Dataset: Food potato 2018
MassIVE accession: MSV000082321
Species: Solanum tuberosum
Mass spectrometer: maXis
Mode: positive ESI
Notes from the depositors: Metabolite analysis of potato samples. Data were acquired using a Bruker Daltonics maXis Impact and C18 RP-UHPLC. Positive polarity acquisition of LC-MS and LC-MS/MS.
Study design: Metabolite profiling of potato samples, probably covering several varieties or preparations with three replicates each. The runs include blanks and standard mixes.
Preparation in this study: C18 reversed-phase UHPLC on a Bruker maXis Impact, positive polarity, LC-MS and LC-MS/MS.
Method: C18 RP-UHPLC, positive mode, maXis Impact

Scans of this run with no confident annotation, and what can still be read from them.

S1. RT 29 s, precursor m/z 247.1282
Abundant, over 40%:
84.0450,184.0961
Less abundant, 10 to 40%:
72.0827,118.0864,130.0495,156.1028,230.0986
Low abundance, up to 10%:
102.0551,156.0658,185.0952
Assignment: [M+H]+ of C10H18N2O5; best candidate, uncertain: gamma-glutamylvaline, CC(C)C(NC(=O)CCC(N)C(=O)O)C(=O)O. Likely class: Carboxylic acids and derivatives.
Peak formulas, by exact mass: m/z 84.0450 C4H6NO+; m/z 102.0551 C4H8NO2+; m/z 118.0864 C5H12NO2+; m/z 130.0495 C5H8NO3+; m/z 156.0658 C7H10NO3+ (C3H9NO2 lost); m/z 184.0961 C9H14NO3+ (CH5NO2 lost)
Chance of each structure for C10H18N2O5 [M+H]+: gamma-glutamylvaline, CC(C)C(NC(=O)CCC(N)C(=O)O)C(=O)O, p=0.56; 2-amino-5-[[(1S)-1-carboxybutyl]amino]-5-oxopentanoic acid, CCCC(NC(=O)CCC(N)C(=O)O)C(=O)O, p=0.04; H-glu-val-oh, CC(C)C(NC(=O)C(N)CCC(=O)O)C(=O)O, p=0.03; none of these, p=0.37

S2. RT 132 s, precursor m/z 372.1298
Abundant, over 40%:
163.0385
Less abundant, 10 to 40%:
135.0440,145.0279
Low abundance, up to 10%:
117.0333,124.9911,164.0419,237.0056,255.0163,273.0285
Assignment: [M+NH4]+ of C16H18O9; probably Chlorogenic Acid, O=C(C=Cc1ccc(O)c(O)c1)OC1CC(O)(C(=O)O)CC(O)C1O or a near isomer. This ion alone may not settle the call.
Peak formulas, by exact mass: m/z 117.0333 C8H5O+; m/z 135.0440 C8H7O2+; m/z 145.0279 C9H5O2+; m/z 163.0385 C9H7O3+

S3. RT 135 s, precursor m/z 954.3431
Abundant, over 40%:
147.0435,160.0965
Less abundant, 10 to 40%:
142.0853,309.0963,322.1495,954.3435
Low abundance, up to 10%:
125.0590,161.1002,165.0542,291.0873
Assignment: Tentative composition C40H60NO25+.
Peak formulas, by exact mass: m/z 125.0590 C7H9O2+; m/z 142.0853 C7H12NO2+; m/z 147.0435 C9H7O2+; m/z 160.0965 C7H14NO3+; m/z 165.0542 C9H9O3+; m/z 291.0873 C15H15O6+; m/z 309.0963 C15H17O7+; m/z 322.1495 C13H24NO8+; m/z 954.3435 precursor

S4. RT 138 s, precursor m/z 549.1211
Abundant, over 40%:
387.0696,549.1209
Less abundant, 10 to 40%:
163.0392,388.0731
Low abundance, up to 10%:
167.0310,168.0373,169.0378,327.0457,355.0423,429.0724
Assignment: Tentative composition C23H26NaO14+.
Peak formulas, by exact mass: m/z 163.0392 C9H7O3+; m/z 167.0310 C6H8NaO4+; m/z 355.0423 C16H12NaO8+; m/z 549.1209 precursor

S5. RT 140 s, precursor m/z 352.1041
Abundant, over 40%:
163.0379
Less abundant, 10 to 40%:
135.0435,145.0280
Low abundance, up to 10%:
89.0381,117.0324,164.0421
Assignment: No confident match or formula.

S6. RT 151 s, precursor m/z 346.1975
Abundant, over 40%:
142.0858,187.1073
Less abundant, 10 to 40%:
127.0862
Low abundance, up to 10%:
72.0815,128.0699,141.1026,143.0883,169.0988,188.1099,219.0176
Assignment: [M+H]+ of C15H27N3O6; a weak lead is Asp-Val-Leu, CC(C)CC(NC(=O)C(NC(=O)C(N)CC(=O)O)C(C)C)C(=O)O or something close to it. Likely class: Polypeptides.
Peak formulas, by exact mass: m/z 72.0815 C4H10N+; m/z 127.0862 C6H11N2O+; m/z 128.0699 C6H10NO2+; m/z 141.1026 C7H13N2O+; m/z 142.0858 C7H12NO2+; m/z 187.1073 C8H15N2O3+
Chance of each structure for C15H27N3O6 [M+H]+: Asp-Val-Leu, CC(C)CC(NC(=O)C(NC(=O)C(N)CC(=O)O)C(C)C)C(=O)O, p=0.18; Asp-Val-Ile, CCC(C)C(NC(=O)C(NC(=O)C(N)CC(=O)O)C(C)C)C(=O)O, p=0.08; none of these, p=0.74

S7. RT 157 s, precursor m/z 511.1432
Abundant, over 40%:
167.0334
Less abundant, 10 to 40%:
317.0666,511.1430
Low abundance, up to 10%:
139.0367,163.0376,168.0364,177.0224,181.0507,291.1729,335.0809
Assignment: Tentative composition C23H27O13+.
Peak formulas, by exact mass: m/z 167.0334 C8H7O4+; m/z 317.0666 C16H13O7+; m/z 511.1430 precursor
Chance of each structure for C23H26O13 [M+H]+: COc1cc(C2Oc3cc(O)cc(OC)c3C(=O)C2OC2OC(CO)C(O)C(O)C2O)cc(O)c1O, p=0.26; COc1cc(C2(O)Oc3cc(O)cc(O)c3C=C2OC2OC(CO)C(O)C(O)C2O)cc(OC)c1O, p=0.05; none of these, p=0.69

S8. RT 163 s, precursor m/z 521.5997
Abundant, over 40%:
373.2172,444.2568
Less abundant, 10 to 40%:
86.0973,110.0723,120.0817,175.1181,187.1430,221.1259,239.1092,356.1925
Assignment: Low-mass fragments fit 120.0817 C8H10N+, 86.0973 C5H12N+.

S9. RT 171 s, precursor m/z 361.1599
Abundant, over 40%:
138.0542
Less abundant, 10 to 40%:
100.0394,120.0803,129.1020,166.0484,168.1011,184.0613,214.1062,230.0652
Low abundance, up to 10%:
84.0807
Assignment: Low-mass fragments fit 120.0803 C8H10N+, 100.0394 C4H6NO2+, 84.0807 C5H10N+. Formula candidates: C15H25N2O8+, score 0.49.

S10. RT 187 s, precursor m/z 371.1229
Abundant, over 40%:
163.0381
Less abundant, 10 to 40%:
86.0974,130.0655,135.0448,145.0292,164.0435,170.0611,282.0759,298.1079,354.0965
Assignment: Tentative composition C19H19N2O6+.
Peak formulas, by exact mass: m/z 86.0974 C5H12N+; m/z 130.0655 C9H8N+; m/z 135.0448 C8H7O2+; m/z 145.0292 C9H5O2+; m/z 163.0381 C9H7O3+; m/z 282.0759 C16H12NO4+ (C3H7NO2 lost); m/z 298.1079 C17H16NO4+ (C2H3NO2 lost); m/z 354.0965 C19H16NO6+ (NH3 lost)
Chance of each structure for C19H15NO6 [M+NH4]+: O=C(O)Cc1c[nH]c2ccc(OC(=O)C=Cc3ccc(O)c(O)c3)cc12 (in silico), p=0.16; none of these, p=0.84

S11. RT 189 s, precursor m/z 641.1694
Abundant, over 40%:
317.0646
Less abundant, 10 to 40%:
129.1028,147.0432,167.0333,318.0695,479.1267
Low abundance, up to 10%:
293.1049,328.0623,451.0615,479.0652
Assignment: Neutral losses: C12H20O10 to 317.0646. Low-mass fragments fit 129.1028 C6H13N2O+.

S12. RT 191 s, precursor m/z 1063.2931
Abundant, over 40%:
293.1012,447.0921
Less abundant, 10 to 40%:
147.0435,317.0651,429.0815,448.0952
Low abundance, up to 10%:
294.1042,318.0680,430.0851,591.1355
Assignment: Tentative composition C48H55O27+. Likely class: Flavonoids.
Peak formulas, by exact mass: m/z 147.0435 C9H7O2+; m/z 293.1012 C15H17O6+; m/z 317.0651 C16H13O7+; m/z 429.0815 C21H17O10+; m/z 447.0921 C21H19O11+

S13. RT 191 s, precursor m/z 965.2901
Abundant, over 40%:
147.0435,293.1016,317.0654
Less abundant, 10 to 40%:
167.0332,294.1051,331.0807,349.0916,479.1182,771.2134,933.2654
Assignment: Tentative composition C44H53O24+.
Peak formulas, by exact mass: m/z 147.0435 C9H7O2+; m/z 167.0332 C8H7O4+; m/z 293.1016 C15H17O6+; m/z 317.0654 C16H13O7+; m/z 331.0807 C17H15O7+; m/z 349.0916 C17H17O8+; m/z 479.1182 C22H23O12+; m/z 933.2654 C43H49O23+ (CH4O lost)

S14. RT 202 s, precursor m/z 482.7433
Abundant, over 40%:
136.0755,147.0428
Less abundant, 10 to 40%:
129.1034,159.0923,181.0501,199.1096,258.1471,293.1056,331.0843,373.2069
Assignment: Not annotated.

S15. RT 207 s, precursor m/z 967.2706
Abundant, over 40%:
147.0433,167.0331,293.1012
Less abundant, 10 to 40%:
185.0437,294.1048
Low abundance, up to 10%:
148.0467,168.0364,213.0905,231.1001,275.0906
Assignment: Tentative composition C43H51O25+. This spectrum alone may not be enough to confirm it.
Peak formulas, by exact mass: m/z 147.0433 C9H7O2+; m/z 167.0331 C8H7O4+; m/z 185.0437 C8H9O5+; m/z 275.0906 C15H15O5+; m/z 293.1012 C15H17O6+

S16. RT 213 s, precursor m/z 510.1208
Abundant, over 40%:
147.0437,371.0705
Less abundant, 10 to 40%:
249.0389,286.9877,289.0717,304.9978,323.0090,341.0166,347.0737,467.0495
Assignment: Formula candidates: C26H24NO8S+, score 0.15.

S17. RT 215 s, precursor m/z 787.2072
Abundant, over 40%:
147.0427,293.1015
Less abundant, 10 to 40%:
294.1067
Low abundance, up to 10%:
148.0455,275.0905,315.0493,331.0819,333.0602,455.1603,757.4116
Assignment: Likely formula C37H38O19 ([M+H]+, ion C37H39O19+).
Peak formulas, by exact mass: m/z 147.0427 C9H7O2+; m/z 275.0905 C15H15O5+; m/z 293.1015 C15H17O6+; m/z 315.0493 C16H11O7+; m/z 331.0819 C17H15O7+; m/z 333.0602 C16H13O8+

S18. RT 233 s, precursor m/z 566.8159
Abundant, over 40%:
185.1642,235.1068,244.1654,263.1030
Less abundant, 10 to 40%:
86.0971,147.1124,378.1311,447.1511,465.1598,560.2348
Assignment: Low-mass fragments fit 86.0971 C5H12N+.

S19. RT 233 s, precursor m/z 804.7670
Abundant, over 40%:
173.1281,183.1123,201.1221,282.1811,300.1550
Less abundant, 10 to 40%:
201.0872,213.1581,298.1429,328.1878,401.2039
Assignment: No annotation.

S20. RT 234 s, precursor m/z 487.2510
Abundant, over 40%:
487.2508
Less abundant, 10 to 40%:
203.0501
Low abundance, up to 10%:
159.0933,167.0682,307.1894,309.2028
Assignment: Tentative composition C22H40NaO10+.
Peak formulas, by exact mass: m/z 167.0682 C7H12NaO3+; m/z 307.1894 C16H28NaO4+; m/z 309.2028 C16H30NaO4+; m/z 487.2508 precursor

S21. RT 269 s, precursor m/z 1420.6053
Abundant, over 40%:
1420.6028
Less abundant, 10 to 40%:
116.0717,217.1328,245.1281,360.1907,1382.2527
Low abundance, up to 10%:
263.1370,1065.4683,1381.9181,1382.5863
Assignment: Unassigned.

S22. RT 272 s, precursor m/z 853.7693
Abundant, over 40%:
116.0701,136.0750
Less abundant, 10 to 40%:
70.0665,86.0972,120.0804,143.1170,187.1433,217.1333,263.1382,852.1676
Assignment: Low-mass fragments fit 120.0804 C8H10N+, 116.0701 C5H10NO2+, 86.0972 C5H12N+.

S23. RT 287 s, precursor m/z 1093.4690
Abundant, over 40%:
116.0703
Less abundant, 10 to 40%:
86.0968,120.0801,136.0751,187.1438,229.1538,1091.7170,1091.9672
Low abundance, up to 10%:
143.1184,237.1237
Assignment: Low-mass fragments fit 143.1184 C7H15N2O+, 120.0801 C8H10N+, 116.0703 C5H10NO2+, 86.0968 C5H12N+.

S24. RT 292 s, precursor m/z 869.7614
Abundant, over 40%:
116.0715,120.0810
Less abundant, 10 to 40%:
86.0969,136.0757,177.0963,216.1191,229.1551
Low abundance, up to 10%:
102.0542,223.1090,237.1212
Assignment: Low-mass fragments fit 120.0810 C8H10N+, 116.0715 C5H10NO2+, 102.0542 C4H8NO2+, 86.0969 C5H12N+.

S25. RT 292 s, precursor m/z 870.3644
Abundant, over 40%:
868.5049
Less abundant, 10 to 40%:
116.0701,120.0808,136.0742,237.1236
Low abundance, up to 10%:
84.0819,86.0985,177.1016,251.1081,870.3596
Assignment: Low-mass fragments fit 120.0808 C8H10N+, 116.0701 C5H10NO2+.

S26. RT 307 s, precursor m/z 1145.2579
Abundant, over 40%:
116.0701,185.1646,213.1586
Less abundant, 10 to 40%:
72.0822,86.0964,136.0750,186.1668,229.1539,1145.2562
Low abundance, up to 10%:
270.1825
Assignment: Low-mass fragments fit 116.0701 C5H10NO2+, 86.0964 C5H12N+.

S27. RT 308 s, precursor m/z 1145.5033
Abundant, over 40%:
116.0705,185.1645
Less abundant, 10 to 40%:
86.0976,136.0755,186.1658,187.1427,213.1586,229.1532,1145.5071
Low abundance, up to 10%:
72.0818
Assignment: Low-mass fragments fit 116.0705 C5H10NO2+.

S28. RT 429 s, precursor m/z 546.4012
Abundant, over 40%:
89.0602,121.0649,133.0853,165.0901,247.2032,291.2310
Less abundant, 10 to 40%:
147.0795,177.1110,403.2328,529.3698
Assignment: Ion formula C29H56NO8+; adduct and structure open.
Peak formulas, by exact mass: m/z 121.0649 C8H9O+; m/z 147.0795 C10H11O+; m/z 165.0901 C10H13O2+; m/z 291.2310 C19H31O2+; m/z 403.2328 C20H35O8+; m/z 529.3698 C29H53O8+ (NH3 lost)
